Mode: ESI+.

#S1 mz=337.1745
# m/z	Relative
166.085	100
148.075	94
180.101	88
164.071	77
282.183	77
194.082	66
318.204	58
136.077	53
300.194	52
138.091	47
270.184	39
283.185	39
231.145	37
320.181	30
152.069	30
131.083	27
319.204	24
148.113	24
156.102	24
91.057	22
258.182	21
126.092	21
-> Ion formula probably C17H25N2O5+. A better scan would help confirm this. Estimated probability 0.84. Retention 4.3 min.

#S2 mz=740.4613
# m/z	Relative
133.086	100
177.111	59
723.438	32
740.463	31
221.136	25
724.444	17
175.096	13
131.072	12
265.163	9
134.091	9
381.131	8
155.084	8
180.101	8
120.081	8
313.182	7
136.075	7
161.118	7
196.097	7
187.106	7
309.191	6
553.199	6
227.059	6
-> Likely HO-PEG16-OH, OCCOCCOCCOCCOCCOCCOCCOCCOCCOCCOCCOCCOCCOCCOCCOCCO or a close isomer (C32H66O17, [M+NH4]+). Estimated probability 0.70. Retention 4.2 min.
Candidates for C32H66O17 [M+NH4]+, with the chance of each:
  HO-PEG16-OH, OCCOCCOCCOCCOCCOCCOCCOCCOCCOCCOCCOCCOCCOCCOCCOCCO 46%
  CCOC(O)COCCOCCOCCOCCOCCOCCOCCOCCOCCOCCOCCOCCOCCOCCO 5%
  none of these 49%

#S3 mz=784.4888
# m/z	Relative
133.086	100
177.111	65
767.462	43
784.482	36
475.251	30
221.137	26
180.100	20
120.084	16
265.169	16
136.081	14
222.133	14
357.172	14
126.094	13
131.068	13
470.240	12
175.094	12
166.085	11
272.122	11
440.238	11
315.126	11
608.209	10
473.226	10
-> [M+NH4]+ of C34H70O18, probably HO-PEG17-OH, OCCOCCOCCOCCOCCOCCOCCOCCOCCOCCOCCOCCOCCOCCOCCOCCOCCO. Estimated probability 0.83. Retention 4.3 min.
Candidates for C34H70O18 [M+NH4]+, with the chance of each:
  HO-PEG17-OH, OCCOCCOCCOCCOCCOCCOCCOCCOCCOCCOCCOCCOCCOCCOCCOCCOCCO 83%
  none of these 17%

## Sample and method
Species: Homo sapiens
Acquired on: maXis
Material: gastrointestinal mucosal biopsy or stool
Method: aqueous extract, maXis
Title: Human dataset
Tags: Human, Gastrointestinal tract
